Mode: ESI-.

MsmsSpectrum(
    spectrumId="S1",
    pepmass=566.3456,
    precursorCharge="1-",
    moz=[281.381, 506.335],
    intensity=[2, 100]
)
Ion formula probably C27H53NO9P-. This scan alone may not settle the call. tR 94.5 min. CE 35.

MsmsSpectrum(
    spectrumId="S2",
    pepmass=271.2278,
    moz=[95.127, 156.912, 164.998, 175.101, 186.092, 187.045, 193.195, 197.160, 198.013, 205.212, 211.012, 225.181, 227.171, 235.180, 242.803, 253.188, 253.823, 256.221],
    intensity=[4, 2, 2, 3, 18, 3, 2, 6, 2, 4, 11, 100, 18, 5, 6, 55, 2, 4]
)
Ion formula probably C16H31O3-. Some main peaks are unassigned, so the spectrum may be mixed. tR 95.0 min. CE 35.

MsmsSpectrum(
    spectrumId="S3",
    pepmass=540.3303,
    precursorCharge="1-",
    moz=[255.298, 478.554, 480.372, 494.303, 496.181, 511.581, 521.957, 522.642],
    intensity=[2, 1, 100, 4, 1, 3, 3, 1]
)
Ion formula probably C25H51NO9P-. Some main peaks are unassigned, so the spectrum may be mixed. tR 95.5 min. CE 35.

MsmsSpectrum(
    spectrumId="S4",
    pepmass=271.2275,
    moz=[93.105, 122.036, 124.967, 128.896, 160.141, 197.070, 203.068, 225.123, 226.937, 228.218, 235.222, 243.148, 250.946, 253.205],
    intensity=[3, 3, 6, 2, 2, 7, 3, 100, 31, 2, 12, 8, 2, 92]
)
Ion formula probably C16H31O3-. Some main peaks are unassigned, so the spectrum may be mixed. tR 94.4 min. CE 35.

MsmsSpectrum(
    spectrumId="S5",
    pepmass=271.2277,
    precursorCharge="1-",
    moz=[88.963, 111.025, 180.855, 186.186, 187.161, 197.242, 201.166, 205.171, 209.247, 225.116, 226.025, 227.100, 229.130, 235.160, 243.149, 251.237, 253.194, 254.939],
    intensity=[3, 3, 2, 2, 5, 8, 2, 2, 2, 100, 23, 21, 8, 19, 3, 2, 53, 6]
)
Ion formula probably C16H31O3-. Some main peaks are unassigned, so the spectrum may be mixed. tR 96.3 min. CE 35.

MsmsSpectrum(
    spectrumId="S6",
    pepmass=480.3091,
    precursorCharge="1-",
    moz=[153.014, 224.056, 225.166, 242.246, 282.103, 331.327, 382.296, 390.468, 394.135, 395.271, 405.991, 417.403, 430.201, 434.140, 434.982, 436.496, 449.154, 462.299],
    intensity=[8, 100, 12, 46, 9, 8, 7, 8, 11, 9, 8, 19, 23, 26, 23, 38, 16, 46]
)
Ion formula probably C23H47NO7P-. Some main peaks are unassigned, so the spectrum may be mixed. The spectrum may be mixed. tR 94.1 min. CE 35.

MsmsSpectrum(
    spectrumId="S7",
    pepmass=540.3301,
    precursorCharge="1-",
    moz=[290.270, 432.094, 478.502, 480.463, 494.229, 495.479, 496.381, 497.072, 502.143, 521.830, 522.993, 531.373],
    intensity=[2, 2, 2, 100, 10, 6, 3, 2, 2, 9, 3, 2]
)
Ion formula probably C25H51NO9P-. Some main peaks are unassigned, so the spectrum may be mixed. tR 96.1 min. CE 35.

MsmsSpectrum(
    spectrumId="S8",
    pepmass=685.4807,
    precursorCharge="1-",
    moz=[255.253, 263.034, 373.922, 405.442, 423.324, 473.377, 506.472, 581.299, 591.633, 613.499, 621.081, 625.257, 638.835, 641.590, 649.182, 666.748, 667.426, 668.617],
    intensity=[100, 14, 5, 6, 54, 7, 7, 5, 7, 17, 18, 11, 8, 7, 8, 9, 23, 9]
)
The ion is C38H70O8P-. This scan alone may not settle the call. Some main peaks are unassigned, so the spectrum may be mixed. tR 93.9 min. CE 35.

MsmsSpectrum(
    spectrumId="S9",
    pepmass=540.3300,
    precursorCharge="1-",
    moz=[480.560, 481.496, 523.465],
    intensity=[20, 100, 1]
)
Ion formula probably C25H51NO9P-. This scan alone may not settle the call. Some main peaks are unassigned, so the spectrum may be mixed. tR 93.9 min. CE 35.

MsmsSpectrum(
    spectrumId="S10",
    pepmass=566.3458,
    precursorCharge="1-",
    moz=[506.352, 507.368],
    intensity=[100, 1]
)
The ion is C27H53NO9P-. This scan alone may not settle the call. Some main peaks are unassigned, so the spectrum may be mixed. tR 93.9 min. CE 35.

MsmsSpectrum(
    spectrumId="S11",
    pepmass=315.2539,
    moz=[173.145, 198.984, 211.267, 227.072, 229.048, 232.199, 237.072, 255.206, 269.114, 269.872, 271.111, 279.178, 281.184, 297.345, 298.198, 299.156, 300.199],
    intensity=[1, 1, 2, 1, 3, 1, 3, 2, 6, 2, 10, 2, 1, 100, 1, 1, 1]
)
Ion formula probably C18H35O4-. Some main peaks are unassigned, so the spectrum may be mixed. tR 96.7 min. CE 35.

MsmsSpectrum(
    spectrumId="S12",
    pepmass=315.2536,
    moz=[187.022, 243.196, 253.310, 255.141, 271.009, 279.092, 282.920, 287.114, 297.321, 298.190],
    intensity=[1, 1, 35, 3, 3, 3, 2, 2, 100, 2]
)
Ion formula probably C18H35O4-. Some main peaks are unassigned, so the spectrum may be mixed. tR 95.0 min. CE 35.

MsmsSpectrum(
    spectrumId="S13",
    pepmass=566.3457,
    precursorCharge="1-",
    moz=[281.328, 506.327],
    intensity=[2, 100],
    ion=["", "C25H49NO7P-"]
)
Ion formula probably C27H53NO9P-. This scan alone may not settle the call. tR 94.5 min. CE 35.

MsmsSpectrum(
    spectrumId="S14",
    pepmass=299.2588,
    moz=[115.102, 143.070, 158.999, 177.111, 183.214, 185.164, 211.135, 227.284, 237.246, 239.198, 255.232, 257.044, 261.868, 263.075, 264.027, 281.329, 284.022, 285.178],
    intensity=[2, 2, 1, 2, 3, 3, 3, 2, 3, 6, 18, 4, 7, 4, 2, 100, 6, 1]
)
The ion is C18H35O3-. Some main peaks are unassigned, so the spectrum may be mixed. tR 94.9 min. CE 35.

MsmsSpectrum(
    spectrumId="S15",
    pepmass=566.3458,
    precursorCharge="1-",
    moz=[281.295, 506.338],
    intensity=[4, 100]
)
The ion is C27H53NO9P-. This scan alone may not settle the call. tR 93.9 min. CE 35.

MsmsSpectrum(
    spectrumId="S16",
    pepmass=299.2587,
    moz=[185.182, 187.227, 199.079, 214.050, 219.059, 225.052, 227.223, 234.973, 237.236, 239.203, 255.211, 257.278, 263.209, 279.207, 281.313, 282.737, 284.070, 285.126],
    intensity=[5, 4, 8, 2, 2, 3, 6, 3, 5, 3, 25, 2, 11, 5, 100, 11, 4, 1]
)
Ion formula probably C18H35O3-. Some main peaks are unassigned, so the spectrum may be mixed. tR 95.4 min. CE 35.

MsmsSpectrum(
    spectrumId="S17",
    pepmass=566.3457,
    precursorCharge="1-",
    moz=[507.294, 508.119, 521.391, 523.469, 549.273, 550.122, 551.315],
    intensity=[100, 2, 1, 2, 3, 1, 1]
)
Ion formula probably C27H53NO9P-. This scan alone may not settle the call. tR 94.3 min. CE 35.

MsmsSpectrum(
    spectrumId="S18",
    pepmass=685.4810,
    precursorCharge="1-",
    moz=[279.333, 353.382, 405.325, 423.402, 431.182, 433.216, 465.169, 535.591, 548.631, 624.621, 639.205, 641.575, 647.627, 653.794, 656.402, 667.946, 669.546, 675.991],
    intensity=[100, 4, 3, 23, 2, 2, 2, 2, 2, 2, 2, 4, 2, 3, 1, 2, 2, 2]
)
Ion formula probably C38H70O8P-. This scan alone may not settle the call. Some main peaks are unassigned, so the spectrum may be mixed. tR 96.4 min. CE 35.

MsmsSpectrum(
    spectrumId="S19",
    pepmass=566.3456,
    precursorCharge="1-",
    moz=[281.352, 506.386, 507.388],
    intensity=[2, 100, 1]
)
Ion formula probably C27H53NO9P-. This scan alone may not settle the call. Some main peaks are unassigned, so the spectrum may be mixed. tR 94.6 min. CE 35.

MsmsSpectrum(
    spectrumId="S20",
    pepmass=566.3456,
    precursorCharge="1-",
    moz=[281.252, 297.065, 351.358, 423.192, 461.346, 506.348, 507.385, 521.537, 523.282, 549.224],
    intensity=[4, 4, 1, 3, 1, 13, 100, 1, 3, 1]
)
Ion formula probably C27H53NO9P-. Some main peaks are unassigned, so the spectrum may be mixed. tR 93.7 min. CE 35.

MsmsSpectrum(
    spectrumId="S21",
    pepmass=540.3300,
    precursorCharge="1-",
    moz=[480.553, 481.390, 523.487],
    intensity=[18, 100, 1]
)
Ion formula probably C25H51NO9P-. This scan alone may not settle the call. Some main peaks are unassigned, so the spectrum may be mixed. tR 93.9 min. CE 35.

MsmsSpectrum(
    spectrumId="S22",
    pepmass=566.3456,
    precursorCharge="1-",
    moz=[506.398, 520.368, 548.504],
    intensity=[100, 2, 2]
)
Ion formula probably C27H53NO9P-. This scan alone may not settle the call. Some main peaks are unassigned, so the spectrum may be mixed. tR 95.1 min. CE 35.

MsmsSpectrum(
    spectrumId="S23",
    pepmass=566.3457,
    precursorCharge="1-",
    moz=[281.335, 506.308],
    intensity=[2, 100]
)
The ion is C27H53NO9P-. This scan alone may not settle the call. Some main peaks are unassigned, so the spectrum may be mixed. tR 93.8 min. CE 35.

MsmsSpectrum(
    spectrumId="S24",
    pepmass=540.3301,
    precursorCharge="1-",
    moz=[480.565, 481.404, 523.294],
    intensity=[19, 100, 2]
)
Ion formula probably C25H51NO9P-. This scan alone may not settle the call. Some main peaks are unassigned, so the spectrum may be mixed. tR 94.0 min. CE 35.

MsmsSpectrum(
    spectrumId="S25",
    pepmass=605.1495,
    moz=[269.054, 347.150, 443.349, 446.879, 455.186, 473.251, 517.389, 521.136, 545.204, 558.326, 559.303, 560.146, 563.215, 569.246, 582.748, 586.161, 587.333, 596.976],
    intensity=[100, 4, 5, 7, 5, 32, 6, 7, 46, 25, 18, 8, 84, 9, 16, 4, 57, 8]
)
Ion formula probably C28H29O15-. This scan alone may not settle the call. Some main peaks are unassigned, so the spectrum may be mixed. tR 96.0 min. CE 35.

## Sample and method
Listed for the study as a whole: Petroselinum crispum, blank sample
Mass spectrometer: LTQ-FT (Thermo Fisher Scientific)
This injection: treatment: cultivation shelf grown; organism: Petroselinum crispum; tissue: root; cultivar: Paramount
Project: LC-MS analysis of parsley
